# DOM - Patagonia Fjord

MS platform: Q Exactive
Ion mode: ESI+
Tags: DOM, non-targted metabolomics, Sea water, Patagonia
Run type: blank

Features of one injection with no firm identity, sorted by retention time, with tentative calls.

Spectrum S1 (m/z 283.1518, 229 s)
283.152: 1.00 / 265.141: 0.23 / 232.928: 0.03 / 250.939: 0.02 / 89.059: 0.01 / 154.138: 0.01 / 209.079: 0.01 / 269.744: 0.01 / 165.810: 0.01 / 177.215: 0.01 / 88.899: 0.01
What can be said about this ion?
Losses from the precursor: H2O to 265.141. Fragment formulas: 265.141 C13H22NaO4+, 209.079 C9H14NaO4+, 89.059 C4H9O2+. Ion formula probably C13H24NaO5+. Confidence 0.74.

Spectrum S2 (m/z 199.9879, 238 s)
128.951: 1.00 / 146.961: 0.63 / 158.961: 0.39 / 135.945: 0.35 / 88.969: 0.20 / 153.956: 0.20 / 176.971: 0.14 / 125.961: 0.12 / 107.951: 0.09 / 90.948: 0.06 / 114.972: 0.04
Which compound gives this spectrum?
Reads as inorganic or metal-containing ion. Confidence 0.80.

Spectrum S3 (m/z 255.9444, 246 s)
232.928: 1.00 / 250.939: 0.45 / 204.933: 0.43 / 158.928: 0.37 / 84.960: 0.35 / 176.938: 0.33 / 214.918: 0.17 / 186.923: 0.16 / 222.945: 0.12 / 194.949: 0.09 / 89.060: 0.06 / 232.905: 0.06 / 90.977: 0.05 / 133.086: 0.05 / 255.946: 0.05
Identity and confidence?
Reads as inorganic or metal-containing ion. Confidence 0.80.

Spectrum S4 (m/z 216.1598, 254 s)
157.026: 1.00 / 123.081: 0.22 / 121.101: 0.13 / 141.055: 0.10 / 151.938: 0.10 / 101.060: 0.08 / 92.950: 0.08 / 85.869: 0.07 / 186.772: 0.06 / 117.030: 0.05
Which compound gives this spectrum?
Ion formula probably C11H22NO3+. Some main peaks are unassigned, so the spectrum may be mixed.

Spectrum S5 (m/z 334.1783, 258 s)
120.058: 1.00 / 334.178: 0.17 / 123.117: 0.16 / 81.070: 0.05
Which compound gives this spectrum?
Assigned ions: 123.117 C9H15+, 120.058 C5H11ClN+, 81.070 C6H9+. Ion C16H29ClNO4+, likely [M+H]+ of C16H28ClNO4; structure open. Confidence 0.77.
Chance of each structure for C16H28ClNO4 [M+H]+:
- CC1(C)CC(OC(=O)CCCC(=O)O)CC(C)(C)N1CCCl (in silico) 0.14
- something else 0.86

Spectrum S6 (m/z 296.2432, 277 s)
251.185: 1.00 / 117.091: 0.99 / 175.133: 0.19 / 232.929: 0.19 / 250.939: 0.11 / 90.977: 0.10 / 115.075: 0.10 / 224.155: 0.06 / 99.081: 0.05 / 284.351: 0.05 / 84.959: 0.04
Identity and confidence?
Losses from the precursor: C2H7N to 251.185. Fragment formulas: 251.185 C12H27O5+, 117.091 C6H13O2+, 115.075 C6H11O2+, 99.081 C6H11O+. [M+NH4]+ of C14H30O5; best candidate, uncertain: CCOCC(C)OCC(C)OCC(C)OCC(C)O. Class: Organooxygen compounds. Confidence 0.60.
Chance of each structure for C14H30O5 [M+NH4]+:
- CCOCC(C)OCC(C)OCC(C)OCC(C)O 0.60
- 2-[2-[2-(2-ethoxypropoxy)propoxy]propoxy]propan-1-ol, CCOC(C)COC(C)COC(C)COC(C)CO 0.06
- something else 0.34

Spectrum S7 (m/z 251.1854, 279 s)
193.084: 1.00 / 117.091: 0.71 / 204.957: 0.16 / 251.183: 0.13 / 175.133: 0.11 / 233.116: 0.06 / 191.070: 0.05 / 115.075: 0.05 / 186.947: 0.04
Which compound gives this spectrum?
Fragments: 175.133 C9H19O3+, 117.091 C6H13O2+, 115.075 C6H11O2+. Ion C12H27O5+, likely [M+H]+ of C12H26O5; structure open.

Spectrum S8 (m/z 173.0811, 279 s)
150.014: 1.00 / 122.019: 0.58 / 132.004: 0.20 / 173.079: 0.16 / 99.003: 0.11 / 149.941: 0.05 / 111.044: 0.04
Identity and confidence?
Ion formula C8H13O4+; adduct and structure open. This scan alone may not settle the call. Some main peaks are unassigned, so the spectrum may be mixed.

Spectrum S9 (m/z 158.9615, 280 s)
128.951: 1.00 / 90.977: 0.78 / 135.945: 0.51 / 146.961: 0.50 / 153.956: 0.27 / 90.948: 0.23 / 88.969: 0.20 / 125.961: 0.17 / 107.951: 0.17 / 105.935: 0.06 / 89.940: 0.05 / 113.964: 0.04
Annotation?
Reads as inorganic or metal-containing ion. Confidence 0.80.

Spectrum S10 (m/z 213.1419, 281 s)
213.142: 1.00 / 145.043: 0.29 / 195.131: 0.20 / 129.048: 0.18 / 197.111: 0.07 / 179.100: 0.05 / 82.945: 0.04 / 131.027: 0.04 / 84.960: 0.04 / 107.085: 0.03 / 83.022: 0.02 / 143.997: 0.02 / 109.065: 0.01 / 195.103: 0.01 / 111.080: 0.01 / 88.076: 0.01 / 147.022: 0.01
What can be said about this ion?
Losses from the precursor: H2O to 195.131.

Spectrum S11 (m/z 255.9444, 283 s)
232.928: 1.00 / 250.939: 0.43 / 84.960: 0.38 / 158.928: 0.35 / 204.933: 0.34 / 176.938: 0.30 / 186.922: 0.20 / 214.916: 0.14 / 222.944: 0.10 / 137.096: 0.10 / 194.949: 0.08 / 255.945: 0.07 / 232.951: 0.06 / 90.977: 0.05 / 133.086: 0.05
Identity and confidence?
Reads as inorganic or metal-containing ion. Confidence 0.80.

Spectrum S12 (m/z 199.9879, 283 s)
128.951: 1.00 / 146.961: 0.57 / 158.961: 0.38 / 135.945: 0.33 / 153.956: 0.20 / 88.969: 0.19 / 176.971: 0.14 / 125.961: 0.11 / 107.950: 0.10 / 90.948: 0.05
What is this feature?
Reads as inorganic or metal-containing ion. Confidence 0.80.

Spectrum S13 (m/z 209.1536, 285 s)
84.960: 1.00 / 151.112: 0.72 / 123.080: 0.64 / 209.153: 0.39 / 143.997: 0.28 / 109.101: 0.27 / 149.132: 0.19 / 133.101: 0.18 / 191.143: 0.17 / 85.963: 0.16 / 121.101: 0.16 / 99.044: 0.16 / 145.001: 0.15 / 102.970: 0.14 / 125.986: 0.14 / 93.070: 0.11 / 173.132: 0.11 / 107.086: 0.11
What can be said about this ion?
Losses from the precursor: H2O to 191.143, 2 H2O to 173.132, C2H4O2 to 149.132. Ion formula C13H21O2+; adduct and structure open. This ion alone may not settle the call. Confidence 0.95.

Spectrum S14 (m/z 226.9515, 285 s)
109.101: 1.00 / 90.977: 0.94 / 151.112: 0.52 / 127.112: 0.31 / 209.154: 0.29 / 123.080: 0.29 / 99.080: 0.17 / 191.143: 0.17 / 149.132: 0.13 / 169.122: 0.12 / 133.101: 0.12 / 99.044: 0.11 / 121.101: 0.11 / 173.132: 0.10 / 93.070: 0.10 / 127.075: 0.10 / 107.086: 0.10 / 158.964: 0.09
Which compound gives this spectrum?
Unknown.

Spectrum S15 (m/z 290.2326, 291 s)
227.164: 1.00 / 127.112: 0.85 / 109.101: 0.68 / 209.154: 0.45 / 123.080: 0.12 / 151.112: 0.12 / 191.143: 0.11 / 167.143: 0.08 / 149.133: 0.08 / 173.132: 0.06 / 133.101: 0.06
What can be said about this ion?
Fragments: 227.164 C13H23O3+, 127.112 C8H15O+. Ion formula probably C15H32NO4+. Confidence 0.85.

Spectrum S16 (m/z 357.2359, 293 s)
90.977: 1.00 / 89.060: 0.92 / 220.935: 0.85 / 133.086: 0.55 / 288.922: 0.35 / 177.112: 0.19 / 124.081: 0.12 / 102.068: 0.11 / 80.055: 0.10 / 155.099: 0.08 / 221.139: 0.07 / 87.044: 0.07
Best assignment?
Unknown.

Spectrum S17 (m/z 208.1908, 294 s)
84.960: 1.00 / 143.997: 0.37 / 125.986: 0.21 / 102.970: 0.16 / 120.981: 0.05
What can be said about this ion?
Ion formula probably C10H26NO3+. This spectrum alone may not be enough to confirm it. Some main peaks are unassigned, so the spectrum may be mixed.

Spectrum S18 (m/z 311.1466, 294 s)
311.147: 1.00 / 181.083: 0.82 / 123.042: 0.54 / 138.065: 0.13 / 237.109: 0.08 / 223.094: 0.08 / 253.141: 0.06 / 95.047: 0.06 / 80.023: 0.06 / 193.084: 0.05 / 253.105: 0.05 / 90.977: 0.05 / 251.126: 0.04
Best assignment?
Fragment formulas: 237.109 C11H18NaO4+, 223.094 C10H16NaO4+, 181.083 C8H14NaO3+, 123.042 C5H8NaO2+. Ion formula probably C14H24NaO6+. Confidence 0.53.

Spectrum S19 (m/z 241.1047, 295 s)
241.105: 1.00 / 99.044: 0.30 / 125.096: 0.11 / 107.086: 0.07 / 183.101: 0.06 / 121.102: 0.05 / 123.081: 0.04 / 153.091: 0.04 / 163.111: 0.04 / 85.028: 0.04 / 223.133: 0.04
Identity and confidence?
Ion formula probably C10H18NaO5+. This ion alone may not settle the call. Confidence 0.81.

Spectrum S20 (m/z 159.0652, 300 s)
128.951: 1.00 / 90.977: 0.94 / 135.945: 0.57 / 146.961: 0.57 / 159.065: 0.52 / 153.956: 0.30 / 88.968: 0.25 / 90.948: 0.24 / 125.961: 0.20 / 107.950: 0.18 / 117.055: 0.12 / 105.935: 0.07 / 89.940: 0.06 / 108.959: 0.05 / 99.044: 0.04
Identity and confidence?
Losses from the precursor: C2H2O to 117.055. Ion formula C7H11O4+; adduct and structure open. Possibly formed in the source. Some main peaks are unassigned, so the spectrum may be mixed.

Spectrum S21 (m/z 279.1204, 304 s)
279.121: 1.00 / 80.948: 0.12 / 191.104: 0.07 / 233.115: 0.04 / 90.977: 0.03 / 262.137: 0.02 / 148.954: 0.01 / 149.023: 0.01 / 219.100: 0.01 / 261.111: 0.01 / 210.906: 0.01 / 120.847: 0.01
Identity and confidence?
Losses from the precursor: CH2O2 to 233.115. Ion formula probably C13H20NaO5+. This ion alone may not settle the call.

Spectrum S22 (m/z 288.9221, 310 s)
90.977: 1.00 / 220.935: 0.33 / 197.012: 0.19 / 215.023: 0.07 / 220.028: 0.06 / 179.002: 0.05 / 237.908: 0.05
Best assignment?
Reads as inorganic or metal-containing ion. Confidence 0.80.

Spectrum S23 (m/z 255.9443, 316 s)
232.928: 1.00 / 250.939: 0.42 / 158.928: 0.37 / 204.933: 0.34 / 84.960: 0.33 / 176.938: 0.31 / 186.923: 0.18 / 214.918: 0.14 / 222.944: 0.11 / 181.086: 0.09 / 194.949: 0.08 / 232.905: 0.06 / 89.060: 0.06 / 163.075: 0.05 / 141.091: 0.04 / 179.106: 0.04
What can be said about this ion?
Reads as inorganic or metal-containing ion. Confidence 0.80.

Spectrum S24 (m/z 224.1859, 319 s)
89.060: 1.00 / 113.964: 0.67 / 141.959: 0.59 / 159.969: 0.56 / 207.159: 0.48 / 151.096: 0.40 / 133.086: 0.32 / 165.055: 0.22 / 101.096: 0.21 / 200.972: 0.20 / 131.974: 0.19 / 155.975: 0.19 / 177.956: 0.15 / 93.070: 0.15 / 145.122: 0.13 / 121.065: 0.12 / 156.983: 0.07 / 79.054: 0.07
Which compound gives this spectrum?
Losses from the precursor: NH3 to 207.159. Fragments: 207.159 C10H23O4+, 151.096 C6H15O4+, 145.122 C8H17O2+, 101.096 C6H13O+, 93.070 C7H9+, 89.060 C4H9O2+. [M+NH4]+ of C10H22O4: Triethylene glycol monobutyl ether, CCCCOCCOCCOCCO. Some main peaks are unassigned, so the spectrum may be mixed.

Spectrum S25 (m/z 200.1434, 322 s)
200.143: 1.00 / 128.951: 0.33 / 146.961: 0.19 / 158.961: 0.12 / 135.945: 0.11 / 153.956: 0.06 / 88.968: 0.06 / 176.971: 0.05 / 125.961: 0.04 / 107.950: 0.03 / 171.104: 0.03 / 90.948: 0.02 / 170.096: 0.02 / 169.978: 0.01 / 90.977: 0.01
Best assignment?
Reads as inorganic or metal-containing ion. Confidence 0.80.
